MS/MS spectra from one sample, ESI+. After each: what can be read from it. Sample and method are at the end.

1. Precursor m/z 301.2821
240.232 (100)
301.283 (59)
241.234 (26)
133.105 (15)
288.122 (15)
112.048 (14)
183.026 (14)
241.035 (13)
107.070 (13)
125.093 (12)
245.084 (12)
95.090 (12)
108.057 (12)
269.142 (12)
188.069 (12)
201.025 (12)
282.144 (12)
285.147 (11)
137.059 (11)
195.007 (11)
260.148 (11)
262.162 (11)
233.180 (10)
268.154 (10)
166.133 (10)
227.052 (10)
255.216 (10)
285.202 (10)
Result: Best ion formula, uncertain: C17H37N2O2+. This scan alone may not settle the call. Much of the strong signal is not assigned to this ion. RT = 4.7 min

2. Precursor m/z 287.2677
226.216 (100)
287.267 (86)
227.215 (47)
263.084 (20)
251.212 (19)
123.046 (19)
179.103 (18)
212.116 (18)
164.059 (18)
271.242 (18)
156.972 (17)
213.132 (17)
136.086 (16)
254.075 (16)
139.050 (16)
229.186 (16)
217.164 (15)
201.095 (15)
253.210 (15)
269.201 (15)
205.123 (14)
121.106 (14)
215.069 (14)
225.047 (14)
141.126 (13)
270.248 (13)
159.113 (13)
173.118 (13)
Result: Best ion formula, uncertain: C16H35N2O2+. This scan alone may not settle the call. Much of the strong signal is not assigned to this ion. RT = 4.5 min

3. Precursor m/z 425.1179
425.122 (100) (C21H22NaO8+ precursor)
395.074 (40) (C19H16NaO8+ (C2H6 lost))
396.077 (12)
410.097 (7)
423.237 (3)
411.099 (2)
397.072 (2)
99.084 (2)
276.129 (2)
414.184 (2)
407.272 (2)
261.042 (2) (C13H9O6+)
205.126 (2)
206.139 (2)
403.194 (2)
109.067 (2)
339.158 (2)
141.093 (2) (C8H13O2+)
423.307 (2)
230.145 (1)
87.076 (1)
120.964 (1)
265.155 (1)
209.067 (1)
392.842 (1)
399.175 (1)
363.135 (1)
294.208 (1)
Result: Likely formula C21H22O8 ([M+Na]+, ion C21H22NaO8+). Likely class: Flavonoids. RT = 4.7 min

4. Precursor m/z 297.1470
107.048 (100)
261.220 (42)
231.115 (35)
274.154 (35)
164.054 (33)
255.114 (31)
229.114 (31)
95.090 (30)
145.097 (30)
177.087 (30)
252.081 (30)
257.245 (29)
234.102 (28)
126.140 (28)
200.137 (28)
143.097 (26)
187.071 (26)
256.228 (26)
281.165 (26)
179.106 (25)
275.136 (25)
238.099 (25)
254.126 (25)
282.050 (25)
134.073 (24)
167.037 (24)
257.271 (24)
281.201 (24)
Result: Best ion formula, uncertain: C19H21O3+. This scan alone may not settle the call. Much of the strong signal is not assigned to this ion. RT = 4.6 min

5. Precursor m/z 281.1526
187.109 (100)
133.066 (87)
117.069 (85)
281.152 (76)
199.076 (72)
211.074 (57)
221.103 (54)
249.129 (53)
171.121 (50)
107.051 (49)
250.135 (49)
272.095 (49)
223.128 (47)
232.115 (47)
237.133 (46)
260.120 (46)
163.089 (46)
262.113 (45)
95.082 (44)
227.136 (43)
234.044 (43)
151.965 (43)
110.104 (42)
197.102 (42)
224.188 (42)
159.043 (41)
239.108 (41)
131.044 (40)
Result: Best ion formula, uncertain: C19H21O2+. This scan alone may not settle the call. Much of the strong signal is not assigned to this ion. RT = 4.7 min

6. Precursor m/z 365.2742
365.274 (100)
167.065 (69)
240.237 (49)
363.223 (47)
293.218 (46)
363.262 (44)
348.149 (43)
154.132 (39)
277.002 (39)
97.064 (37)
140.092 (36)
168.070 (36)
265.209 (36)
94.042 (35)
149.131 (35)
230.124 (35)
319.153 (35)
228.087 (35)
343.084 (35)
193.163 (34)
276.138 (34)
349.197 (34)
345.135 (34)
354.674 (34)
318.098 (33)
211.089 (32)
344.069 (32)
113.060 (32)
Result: Best ion formula, uncertain: C19H38N2NaO3+. This scan alone may not settle the call. Much of the strong signal is not assigned to this ion. RT = 4.7 min

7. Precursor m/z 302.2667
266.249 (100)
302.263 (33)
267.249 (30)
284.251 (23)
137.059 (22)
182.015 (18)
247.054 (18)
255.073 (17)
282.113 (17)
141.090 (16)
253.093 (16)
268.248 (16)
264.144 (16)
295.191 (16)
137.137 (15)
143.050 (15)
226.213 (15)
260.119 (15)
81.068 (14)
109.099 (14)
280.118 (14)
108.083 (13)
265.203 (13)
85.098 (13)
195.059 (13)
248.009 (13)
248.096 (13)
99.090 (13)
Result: Best ion formula, uncertain: C17H36NO3+. This scan alone may not settle the call. Much of the strong signal is not assigned to this ion. RT = 4.6 min

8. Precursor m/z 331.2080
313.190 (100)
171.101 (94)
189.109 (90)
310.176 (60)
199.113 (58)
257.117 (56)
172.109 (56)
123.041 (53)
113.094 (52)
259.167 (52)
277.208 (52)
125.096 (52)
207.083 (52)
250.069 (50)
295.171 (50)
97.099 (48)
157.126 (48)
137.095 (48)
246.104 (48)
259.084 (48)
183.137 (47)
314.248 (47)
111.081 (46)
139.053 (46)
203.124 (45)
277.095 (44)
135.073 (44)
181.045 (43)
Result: Best ion formula, uncertain: C17H31O6+. This scan alone may not settle the call. Much of the strong signal is not assigned to this ion. RT = 4.9 min

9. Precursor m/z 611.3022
611.303 (100) (C29H48NaO12+ precursor)
609.339 (13)
211.092 (10) (C9H16NaO4+)
423.197 (9)
609.331 (9)
608.392 (9)
349.205 (8) (C20H29O5+)
397.211 (6)
608.328 (6)
279.139 (6) (C19H19O2+)
591.314 (6)
337.214 (6) (C21H30NaO2+)
535.315 (6) (C26H47O11+ (C3HNaO lost))
287.119 (5)
457.217 (5) (C26H33O7+)
89.058 (5)
492.275 (5)
429.219 (5) (C23H34NaO6+)
573.268 (5)
133.084 (5) (C6H13O3+)
188.916 (5)
351.160 (5) (C13H28NaO9+)
285.140 (5)
319.166 (5)
425.221 (5) (C22H33O8+)
471.169 (5)
102.066 (5)
171.100 (5)
Result: The ion is C29H48NaO12+. Likely class: Glycerolipids. This ion alone may not settle the call. RT = 5.2 min

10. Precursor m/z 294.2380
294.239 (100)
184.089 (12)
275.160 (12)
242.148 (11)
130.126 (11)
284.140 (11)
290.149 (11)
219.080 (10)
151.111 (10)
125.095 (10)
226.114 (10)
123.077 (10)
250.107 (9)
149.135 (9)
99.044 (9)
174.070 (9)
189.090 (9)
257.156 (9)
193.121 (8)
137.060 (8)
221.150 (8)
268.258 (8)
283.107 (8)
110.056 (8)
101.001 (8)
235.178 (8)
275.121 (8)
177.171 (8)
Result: Best ion formula, uncertain: C16H33NNaO2+. This ion alone may not settle the call. RT = 4.9 min

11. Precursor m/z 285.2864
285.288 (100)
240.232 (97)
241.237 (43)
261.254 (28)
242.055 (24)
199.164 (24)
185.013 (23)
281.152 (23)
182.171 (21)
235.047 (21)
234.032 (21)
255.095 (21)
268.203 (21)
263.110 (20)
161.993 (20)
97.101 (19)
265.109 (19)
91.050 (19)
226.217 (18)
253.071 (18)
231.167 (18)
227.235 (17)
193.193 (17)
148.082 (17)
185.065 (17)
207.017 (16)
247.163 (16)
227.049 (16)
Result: Best ion formula, uncertain: C17H37N2O+. This scan alone may not settle the call. Much of the strong signal is not assigned to this ion. RT = 4.8 min

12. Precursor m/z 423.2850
240.231 (100) (C15H30NO+)
423.288 (77) (C20H43N2O5S+ precursor)
241.231 (13)
421.249 (10)
421.296 (6)
183.172 (6)
382.236 (6)
177.092 (6)
229.044 (6)
99.038 (6)
181.109 (6)
203.149 (6)
365.170 (6)
295.154 (6) (C13H27O5S+)
365.239 (6) (C18H37O5S+ (C2H6N2 lost))
389.214 (6)
340.413 (5)
379.211 (5)
397.232 (5)
404.164 (5)
184.061 (5)
241.121 (5) (C8H21N2O4S+)
371.219 (5)
298.136 (5)
183.077 (5) (C8H11N2O3+)
251.168 (5) (C12H27O3S+)
83.049 (5) (C5H7O+)
311.200 (5)
Result: [M+H]+ of C20H42N2O5S; probably CCCCCCCCCCCC(=O)NCCC[N+](C)(C)CC(O)CS(=O)(=O)[O-] or a near isomer. RT = 4.6 min

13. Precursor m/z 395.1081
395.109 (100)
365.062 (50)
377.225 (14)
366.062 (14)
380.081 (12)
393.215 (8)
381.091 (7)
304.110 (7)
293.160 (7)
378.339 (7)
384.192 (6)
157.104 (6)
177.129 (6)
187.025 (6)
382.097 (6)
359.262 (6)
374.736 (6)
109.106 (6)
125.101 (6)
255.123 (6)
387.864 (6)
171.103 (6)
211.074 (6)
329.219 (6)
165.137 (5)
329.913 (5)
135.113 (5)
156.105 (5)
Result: Best ion formula, uncertain: C20H20NaO7+. RT = 5.1 min

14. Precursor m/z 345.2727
226.216 (100) (C14H28NO+)
345.274 (51) (C18H37N2O4+ precursor)
343.117 (30)
313.071 (22)
227.219 (13)
314.073 (13)
285.077 (4)
286.077 (4)
228.224 (3)
328.094 (3)
329.100 (3)
146.082 (2)
Result: Best ion formula, uncertain: C18H37N2O4+. This scan alone may not settle the call. RT = 4.5 min.
Candidates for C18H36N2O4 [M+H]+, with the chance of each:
  CCCCCCCCCCCC(=O)NCCN(CCO)CC(=O)O (0.30)
  none of these (0.70)

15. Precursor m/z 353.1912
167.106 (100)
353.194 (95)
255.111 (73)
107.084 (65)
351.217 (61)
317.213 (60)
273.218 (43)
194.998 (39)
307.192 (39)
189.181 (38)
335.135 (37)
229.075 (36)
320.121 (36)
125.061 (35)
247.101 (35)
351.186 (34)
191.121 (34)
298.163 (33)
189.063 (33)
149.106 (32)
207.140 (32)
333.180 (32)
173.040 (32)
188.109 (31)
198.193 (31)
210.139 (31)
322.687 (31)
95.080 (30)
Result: Best ion formula, uncertain: C17H30NaO6+. This ion alone may not settle the call. Much of the strong signal is not assigned to this ion. RT = 4.8 min

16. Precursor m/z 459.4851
230.248 (100) (C14H32NO+)
459.486 (34) (C28H63N2O2+ precursor)
231.251 (18)
212.238 (2)
Result: Best ion formula, uncertain: C28H63N2O2+. RT = 5.0 min

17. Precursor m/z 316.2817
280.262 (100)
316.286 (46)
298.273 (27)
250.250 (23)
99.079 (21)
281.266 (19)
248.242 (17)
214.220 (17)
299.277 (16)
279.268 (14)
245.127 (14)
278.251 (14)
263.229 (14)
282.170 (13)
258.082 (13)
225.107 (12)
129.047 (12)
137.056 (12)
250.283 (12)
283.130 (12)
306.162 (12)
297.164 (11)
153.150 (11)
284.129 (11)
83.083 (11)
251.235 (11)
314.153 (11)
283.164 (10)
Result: Best ion formula, uncertain: C18H38NO3+. This scan alone may not settle the call. Much of the strong signal is not assigned to this ion. RT = 4.8 min

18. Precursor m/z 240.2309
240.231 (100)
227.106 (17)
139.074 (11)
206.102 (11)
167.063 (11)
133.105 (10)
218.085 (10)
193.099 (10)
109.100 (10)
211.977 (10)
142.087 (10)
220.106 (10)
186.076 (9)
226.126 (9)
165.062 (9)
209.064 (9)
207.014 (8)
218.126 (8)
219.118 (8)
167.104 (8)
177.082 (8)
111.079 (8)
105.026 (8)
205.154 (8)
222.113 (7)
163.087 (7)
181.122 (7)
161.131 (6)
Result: Best ion formula, uncertain: C15H30NO+. May be an in-source fragment. RT = 4.7 min

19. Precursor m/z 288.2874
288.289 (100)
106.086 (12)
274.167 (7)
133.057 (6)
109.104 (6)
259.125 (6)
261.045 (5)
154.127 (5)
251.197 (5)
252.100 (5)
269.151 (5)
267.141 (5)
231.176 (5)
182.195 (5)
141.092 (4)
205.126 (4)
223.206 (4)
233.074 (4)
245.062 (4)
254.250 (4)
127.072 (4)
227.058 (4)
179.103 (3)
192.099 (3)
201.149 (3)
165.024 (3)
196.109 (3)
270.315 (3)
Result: Best ion formula, uncertain: C17H38NO2+. This scan alone may not settle the call. RT = 4.8 min

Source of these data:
Source: Homo sapiens
Instrument: maXis
Study design: Molecular traces left on hands and phones were sampled from volunteers, repeated 4 months after a first collection. The study asks how stable personal skin and lifestyle chemistry is on hands and phones over time.
This injection: time: 4 months after first collection (Time2); extract: ethanol-water (1:1); method: maXis Impact, ESI positive; material: hand skin swab
Dataset: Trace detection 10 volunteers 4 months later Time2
